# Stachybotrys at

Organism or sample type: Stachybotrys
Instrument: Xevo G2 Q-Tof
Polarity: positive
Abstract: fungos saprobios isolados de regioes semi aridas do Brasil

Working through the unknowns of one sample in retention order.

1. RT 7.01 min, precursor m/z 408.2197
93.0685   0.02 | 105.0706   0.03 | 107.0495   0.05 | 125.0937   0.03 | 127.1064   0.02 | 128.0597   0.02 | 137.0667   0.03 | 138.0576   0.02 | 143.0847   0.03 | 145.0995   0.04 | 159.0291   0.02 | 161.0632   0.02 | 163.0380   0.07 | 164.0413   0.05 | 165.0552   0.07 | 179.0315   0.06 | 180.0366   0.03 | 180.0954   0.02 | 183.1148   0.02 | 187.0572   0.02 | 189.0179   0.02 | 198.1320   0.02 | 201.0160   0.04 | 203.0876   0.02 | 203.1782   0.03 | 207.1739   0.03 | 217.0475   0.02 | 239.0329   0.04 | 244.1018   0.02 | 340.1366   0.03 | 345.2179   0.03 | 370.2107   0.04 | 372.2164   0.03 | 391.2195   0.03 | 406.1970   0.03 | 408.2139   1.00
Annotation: Small ions: 143.0847 C11H11+, 107.0495 C7H7O+, 105.0706 C8H9+. Formula: undetermined. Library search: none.

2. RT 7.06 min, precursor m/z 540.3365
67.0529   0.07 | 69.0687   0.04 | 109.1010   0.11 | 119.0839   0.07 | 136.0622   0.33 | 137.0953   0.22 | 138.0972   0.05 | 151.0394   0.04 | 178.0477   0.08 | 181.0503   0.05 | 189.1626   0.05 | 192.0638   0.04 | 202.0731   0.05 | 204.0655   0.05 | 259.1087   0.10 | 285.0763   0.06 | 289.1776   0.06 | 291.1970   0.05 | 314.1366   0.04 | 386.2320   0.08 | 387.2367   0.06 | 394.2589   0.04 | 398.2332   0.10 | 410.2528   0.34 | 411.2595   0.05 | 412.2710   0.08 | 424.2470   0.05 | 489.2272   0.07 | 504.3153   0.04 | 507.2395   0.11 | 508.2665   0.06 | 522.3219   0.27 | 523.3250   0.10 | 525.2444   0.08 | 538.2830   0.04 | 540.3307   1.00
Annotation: Losses from the precursor: H2O to 522.3219. Small ions: 109.1010 C8H13+, 69.0687 C5H9+. Formula: undetermined. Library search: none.

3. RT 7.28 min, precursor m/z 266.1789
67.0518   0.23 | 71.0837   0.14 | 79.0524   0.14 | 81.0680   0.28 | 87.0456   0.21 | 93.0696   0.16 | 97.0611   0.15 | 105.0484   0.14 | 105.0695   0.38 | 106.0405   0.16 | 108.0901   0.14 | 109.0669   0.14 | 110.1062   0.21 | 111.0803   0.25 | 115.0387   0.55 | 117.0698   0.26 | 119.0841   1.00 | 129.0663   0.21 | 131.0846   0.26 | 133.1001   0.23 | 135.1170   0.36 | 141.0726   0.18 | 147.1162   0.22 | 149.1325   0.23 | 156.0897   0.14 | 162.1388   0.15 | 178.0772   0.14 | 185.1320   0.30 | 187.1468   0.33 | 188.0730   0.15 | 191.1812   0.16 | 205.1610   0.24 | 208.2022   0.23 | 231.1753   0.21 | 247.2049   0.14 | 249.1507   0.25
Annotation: Ion formula probably C15H24NO3+.

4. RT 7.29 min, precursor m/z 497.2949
87.0438   0.07 <C4H7O2+> | 93.0698   0.04 | 107.0846   0.05 <C8H11+> | 115.0386   0.13 <C5H7O3+> | 119.0854   0.20 <C9H11+> | 125.0596   0.03 | 133.1005   0.03 | 135.1160   0.13 <C10H15+> | 137.0595   0.04 <C8H9O2+> | 143.0849   0.03 | 157.0995   0.06 | 175.1113   0.03 | 178.0491   0.02 | 185.1323   0.02 | 190.0494   0.04 | 203.1442   0.03 | 204.0657   0.03 | 231.1374   0.10 <C15H19O2+> | 246.1118   0.05 | 247.1211   0.04 | 249.1482   1.00 <C15H21O3+> | 250.1515   0.12 | 386.2305   0.05 | 398.2325   0.26 | 412.2466   0.10 | 454.2941   0.56 | 455.2974   0.02 | 479.2790   0.02 | 497.2887   0.06 <precursor>
Annotation: Ion formula probably C30H41O6+. Confidence 0.83.

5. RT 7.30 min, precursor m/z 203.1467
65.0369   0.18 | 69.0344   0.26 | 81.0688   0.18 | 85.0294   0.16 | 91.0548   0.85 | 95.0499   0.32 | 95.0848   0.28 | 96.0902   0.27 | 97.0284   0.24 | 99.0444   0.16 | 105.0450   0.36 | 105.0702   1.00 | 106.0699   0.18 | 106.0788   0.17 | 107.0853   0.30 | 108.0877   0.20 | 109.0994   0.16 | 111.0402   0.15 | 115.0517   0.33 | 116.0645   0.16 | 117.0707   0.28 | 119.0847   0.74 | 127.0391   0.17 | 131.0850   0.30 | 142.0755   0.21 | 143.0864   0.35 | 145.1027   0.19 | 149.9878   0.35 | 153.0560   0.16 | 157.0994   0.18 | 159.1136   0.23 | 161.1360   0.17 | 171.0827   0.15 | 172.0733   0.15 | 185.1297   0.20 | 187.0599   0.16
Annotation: Formula: undetermined. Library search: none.

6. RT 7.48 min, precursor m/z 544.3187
119.0847   0.03 | 136.0614   0.19 <C5H6N5+> | 137.0951   0.04 <C9H13O+> | 178.0486   0.02 | 249.1456   0.03 | 394.2577   0.02 | 410.2505   0.02 | 412.2703   1.00 <C23H34N5O2+> | 413.2739   0.23 | 414.2793   0.04 | 506.3263   0.06 | 507.3282   0.03 | 524.3358   0.11 | 525.3395   0.05 | 544.3119   0.89 <precursor>
Annotation: Ion formula probably C28H42N5O6+. Likely class: Purine nucleosides. Confidence 0.61.

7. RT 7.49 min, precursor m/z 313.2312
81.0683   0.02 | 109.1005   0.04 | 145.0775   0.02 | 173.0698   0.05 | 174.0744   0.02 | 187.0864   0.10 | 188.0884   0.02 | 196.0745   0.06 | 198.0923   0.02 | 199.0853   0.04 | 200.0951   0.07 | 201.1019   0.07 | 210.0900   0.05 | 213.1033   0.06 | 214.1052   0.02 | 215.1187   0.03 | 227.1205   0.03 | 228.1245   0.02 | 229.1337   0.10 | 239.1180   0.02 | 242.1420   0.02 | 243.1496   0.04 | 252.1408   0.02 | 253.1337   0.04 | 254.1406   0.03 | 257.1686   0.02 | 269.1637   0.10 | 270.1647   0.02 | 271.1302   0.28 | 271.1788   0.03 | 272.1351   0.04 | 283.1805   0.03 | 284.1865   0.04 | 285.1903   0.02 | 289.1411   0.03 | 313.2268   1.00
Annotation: Small ions: 109.1005 C8H13+. Formula: undetermined. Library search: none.

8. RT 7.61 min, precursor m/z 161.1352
55.0548   0.11 <C4H7+> | 56.9410   0.07 | 65.0386   0.12 <C5H5+> | 78.0467   0.07 | 79.0538   0.43 <C6H7+> | 81.0716   0.15 | 91.0546   1.00 <C7H7+> | 92.0625   0.13 <C7H8+•> | 92.9683   0.12 | 95.0462   0.26 | 95.0608   0.07 | 102.9477   0.09 | 103.0544   0.69 <C8H7+> | 104.0676   0.11 | 105.0328   0.25 | 105.0463   0.10 | 105.0706   0.45 <C8H9+> | 106.0487   0.12 | 107.0850   0.12 <C8H11+> | 114.9499   0.10 | 115.0517   0.14 | 116.0544   0.08 | 117.0723   0.22 | 119.0864   0.71 <C9H11+> | 120.0872   0.13 | 121.0958   0.07 | 129.0710   0.10 | 130.9391   0.07 | 131.0838   0.13 | 133.1038   0.09 | 135.0434   0.14 | 137.9608   0.07 | 143.9688   0.09 | 145.0652   0.14 | 153.9624   0.05 | 161.1320   0.22 <precursor>
Annotation: Ion formula probably C12H17+. This spectrum alone may not be enough to confirm it. Confidence 0.77.
Chance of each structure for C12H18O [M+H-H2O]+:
- 0.14 1-ethenyl-2-methyl-5-prop-1-en-2-ylcyclohex-2-en-1-ol, C=CC1(O)CC(C(=C)C)CC=C1C
- 0.86 none of these

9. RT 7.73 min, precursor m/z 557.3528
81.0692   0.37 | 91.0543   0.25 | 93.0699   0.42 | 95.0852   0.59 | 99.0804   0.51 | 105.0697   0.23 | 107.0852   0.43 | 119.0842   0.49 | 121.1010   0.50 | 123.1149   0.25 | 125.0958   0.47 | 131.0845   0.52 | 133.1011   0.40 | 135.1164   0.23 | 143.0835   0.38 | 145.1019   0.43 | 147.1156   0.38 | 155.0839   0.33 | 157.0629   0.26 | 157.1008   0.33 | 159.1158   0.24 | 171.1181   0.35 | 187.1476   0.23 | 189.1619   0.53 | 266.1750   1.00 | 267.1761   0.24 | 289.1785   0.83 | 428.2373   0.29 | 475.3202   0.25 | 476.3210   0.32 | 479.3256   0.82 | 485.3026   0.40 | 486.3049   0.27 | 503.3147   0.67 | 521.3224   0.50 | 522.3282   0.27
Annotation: Losses from the precursor: 3 H2O to 503.3147. Small ions: 157.1008 C12H13+, 145.1019 C11H13+, 135.1164 C10H15+, 133.1011 C10H13+, 121.1010 C9H13+, 107.0852 C8H11+, 105.0697 C8H9+, 95.0852 C7H11+, 93.0699 C7H9+, 91.0543 C7H7+, 81.0692 C6H9+. Possible markers: 91.0543 (benzyl or tropylium). Formula: undetermined. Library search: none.

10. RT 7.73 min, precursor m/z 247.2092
45.0343   0.06 <C2H5O+> | 67.0547   0.05 <C5H7+> | 73.0279   0.21 | 79.0539   0.15 <C6H7+> | 81.0701   0.14 <C6H9+> | 87.0438   0.32 | 91.0539   0.54 <C7H7+> | 93.0684   0.17 | 95.0494   0.06 <C6H7O+> | 103.0554   0.06 | 104.0603   0.06 | 105.0446   0.12 | 105.0694   0.41 <C8H9+> | 107.0853   0.23 <C8H11+> | 115.0394   0.38 | 117.0695   0.15 <C9H9+> | 119.0502   0.05 | 119.0852   1.00 <C9H11+> | 121.0995   0.07 | 128.0617   0.08 | 129.0691   0.11 <C10H9+> | 131.0856   0.06 <C10H11+> | 133.1011   0.14 <C10H13+> | 135.1156   0.15 <C10H15+> | 141.0719   0.05 | 142.0763   0.10 | 143.0847   0.17 | 145.1031   0.10 | 155.0833   0.07 | 157.1008   0.27 | 161.0952   0.06 <C11H13O+> | 161.1322   0.16 <C12H17+> | 185.1341   0.10 | 189.1264   0.06 <C13H17O+> | 189.1628   0.10 <C14H21+> | 203.1440   0.11 <C14H19O+>
Annotation: Ion formula probably C17H27O+. Confidence 0.59.

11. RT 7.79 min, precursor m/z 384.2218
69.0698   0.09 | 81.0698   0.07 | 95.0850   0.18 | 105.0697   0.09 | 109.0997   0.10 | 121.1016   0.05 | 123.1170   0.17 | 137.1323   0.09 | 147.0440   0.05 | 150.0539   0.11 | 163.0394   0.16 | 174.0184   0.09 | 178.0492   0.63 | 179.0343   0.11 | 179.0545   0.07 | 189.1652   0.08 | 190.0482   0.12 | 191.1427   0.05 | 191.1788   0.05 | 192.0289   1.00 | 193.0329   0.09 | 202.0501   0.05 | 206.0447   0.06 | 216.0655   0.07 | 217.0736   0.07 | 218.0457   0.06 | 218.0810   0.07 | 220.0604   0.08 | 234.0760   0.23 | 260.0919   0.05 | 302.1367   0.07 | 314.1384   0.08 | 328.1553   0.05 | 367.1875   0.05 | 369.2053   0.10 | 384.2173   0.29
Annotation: Tentative formulas, best first: C23H30NO4+ (89% of fragment height). Top candidate: [M+H]+ of C23H29NO4. If C23H30NO4+: main product ions: 367.1875 C23H27O4+, 328.1553 C19H22NO4+, 314.1384 C18H20NO4+, 302.1367 C17H20NO4+, 260.0919 C14H14NO4+, 234.0760 C12H12NO4+, 220.0604 C11H10NO4+, 218.0810 C12H12NO3+, 218.0457 C11H8NO4+, 216.0655 C12H10NO3+, 206.0447 C10H8NO4+, 202.0501 C11H8NO3+, 192.0289 C9H6NO4+, 191.1788 C14H23+, 191.1427 C13H19O+, 190.0482 C10H8NO3+, 179.0343 C9H7O4+, 178.0492 C9H8NO3+, 163.0394 C9H7O3+, 150.0539 C8H8NO2+, 147.0440 C9H7O2+, 137.1323 C10H17+, 123.1170 C9H15+, 121.1016 C9H13+, 105.0697 C8H9+, 95.0850 C7H11+, 81.0698 C6H9+, 69.0698 C5H9+. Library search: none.

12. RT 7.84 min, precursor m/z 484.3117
95.0838   0.22 | 121.1000   0.20 <C9H13+> | 123.0776   0.22 | 143.0698   0.43 <C7H11O3+> | 157.1000   0.22 <C12H13+> | 178.0486   1.00 <C9H8NO3+> | 190.0499   0.60 <C10H8NO3+> | 191.0568   0.15 <C10H9NO3+•> | 200.0687   0.17 <C9H12O5+•> | 204.0663   0.39 <C11H10NO3+> | 205.0748   0.29 | 216.0643   0.27 <C12H10NO3+> | 232.0965   0.28 <C13H14NO3+> | 235.1697   0.20 <C15H23O2+> | 246.0776   0.14 | 246.1145   0.24 | 249.1461   0.39 | 249.1854   0.14 <C16H25O2+> | 258.1106   0.16 <C15H16NO3+> | 272.1277   0.26 <C16H18NO3+> | 292.1163   0.67 <C15H18NO5+> | 302.1770   0.30 | 316.1216   0.17 | 368.2202   0.27 <C23H30NO3+> | 416.2386   0.19 | 422.2662   0.37 <C27H36NO3+> | 428.2448   0.80 <C25H34NO5+> | 429.2458   0.21 | 438.2999   0.63 <C28H40NO3+> | 439.3019   0.17 | 440.2836   0.25 | 440.3114   0.14 | 441.2765   0.14 | 468.2718   0.32 <C28H38NO5+> | 482.2740   0.18 | 482.3037   0.17
Annotation: Ion formula probably C29H42NO5+. Confidence 0.81.

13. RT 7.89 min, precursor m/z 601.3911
95.0853   0.05 <C7H11+> | 178.0505   0.12 <C9H8NO3+> | 189.0921   0.11 | 189.1635   0.04 <C14H21+> | 190.0498   0.04 <C10H8NO3+> | 232.0964   0.70 <C13H14NO3+> | 233.0994   0.10 | 246.1121   0.28 <C14H16NO3+> | 247.1177   0.06 | 258.1140   0.07 | 286.1457   0.07 | 287.1964   0.06 <C14H27N2O4+> | 288.1570   0.10 | 300.1570   0.06 <C18H22NO3+> | 302.1734   0.06 <C18H24NO3+> | 313.1753   0.07 <C15H25N2O5+> | 334.2349   0.08 | 339.1554   0.14 <C16H23N2O6+> | 356.2213   0.07 <C22H30NO3+> | 391.1830   0.05 <C20H27N2O6+> | 424.2832   0.78 <C27H38NO3+> | 425.2873   0.27 | 426.2927   0.05 | 428.2419   0.06 <C25H34NO5+> | 438.3018   0.37 | 439.2994   0.08 <C32H39O+> | 442.2983   0.07 | 452.2786   0.59 <C28H38NO4+> | 453.2811   0.19 | 454.2875   0.06 | 466.2956   0.31 <C29H40NO4+> | 467.2956   0.13 <C33H39O2+> | 470.2868   0.08 <C28H40NO5+> | 583.3736   1.00 <C34H51N2O6+> | 584.3756   0.33 | 585.3776   0.11
Annotation: Ion formula probably C34H53N2O7+. Confidence 0.57.

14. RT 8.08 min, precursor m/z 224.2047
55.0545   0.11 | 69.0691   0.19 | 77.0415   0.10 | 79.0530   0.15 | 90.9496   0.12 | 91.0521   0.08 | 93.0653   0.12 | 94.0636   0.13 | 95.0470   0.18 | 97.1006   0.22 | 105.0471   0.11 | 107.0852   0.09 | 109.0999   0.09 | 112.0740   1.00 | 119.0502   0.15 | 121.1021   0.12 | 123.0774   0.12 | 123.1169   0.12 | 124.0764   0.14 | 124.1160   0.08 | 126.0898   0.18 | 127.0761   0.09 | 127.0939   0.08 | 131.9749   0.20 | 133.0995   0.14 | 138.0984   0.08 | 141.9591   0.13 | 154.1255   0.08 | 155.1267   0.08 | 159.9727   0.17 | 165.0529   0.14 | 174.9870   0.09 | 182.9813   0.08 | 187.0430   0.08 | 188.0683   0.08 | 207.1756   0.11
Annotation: Ion formula C14H26NO+; adduct and structure open. A better scan would help confirm this. Some main peaks are unassigned, so the spectrum may be mixed.

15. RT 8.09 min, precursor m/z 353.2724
57.0696   0.09 <C4H9+> | 65.0405   0.10 | 67.0549   0.20 <C5H7+> | 69.0710   0.20 | 79.0550   0.24 <C6H7+> | 81.0705   0.29 <C6H9+> | 91.0537   0.34 <C7H7+> | 93.0692   0.25 <C7H9+> | 95.0847   0.23 <C7H11+> | 97.0991   0.11 | 105.0692   0.33 <C8H9+> | 106.0717   0.09 | 109.0998   0.26 <C8H13+> | 117.0699   0.12 <C9H9+> | 119.0847   0.14 <C9H11+> | 121.1023   0.25 | 123.1156   0.12 <C9H15+> | 131.0851   0.21 <C10H11+> | 133.1020   0.14 <C10H13+> | 135.0426   0.10 | 135.1156   0.19 <C10H15+> | 147.1139   0.08 | 149.1301   0.31 | 163.0380   0.38 | 163.1484   0.19 <C12H19+> | 165.0534   0.12 <C9H9O3+> | 166.0554   0.09 | 171.1203   0.10 | 173.1351   0.15 | 187.1108   0.09 <C13H15O+> | 201.1608   0.10 | 243.2135   0.24 | 261.2189   1.00 <C18H29O+> | 262.2243   0.16 | 292.2274   0.18 | 335.2562   0.11 <C21H35O3+>
Annotation: A weak lead: MG 18:3, C21H36O4, [M+H]+. Confidence 0.59.

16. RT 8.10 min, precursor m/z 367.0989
55.0531   0.05 <C4H7+> | 91.0532   0.11 <C7H7+> | 97.0989   0.07 | 109.1013   0.08 <C8H13+> | 121.1009   0.05 <C9H13+> | 135.1164   0.09 <C10H15+> | 136.0513   0.14 <C8H8O2+•> | 142.0865   0.05 | 147.1169   0.08 <C11H15+> | 150.0547   0.05 | 151.0386   0.04 <C8H7O3+> | 159.1178   0.05 | 163.0403   0.07 | 164.0462   0.09 | 177.0640   0.12 | 178.0481   0.06 | 179.0345   0.09 <C9H7O4+> | 179.0701   1.00 <C10H11O3+> | 180.0712   0.07 | 187.1496   0.06 | 191.1760   0.05 | 201.9827   0.05 | 204.0651   0.04 | 207.1759   0.14 | 215.0099   0.31 <C9H8ClO4+> | 216.0652   0.06 | 217.0070   0.11 | 217.9982   0.04 | 244.0972   0.05 | 283.1334   0.05 | 287.1986   0.09 | 295.1311   0.05 | 298.1428   0.05 | 310.1426   0.12 | 327.1970   0.04 | 351.1961   0.12
Annotation: Ion formula probably C18H20ClO6+. A better scan would help confirm this. Confidence 0.74.
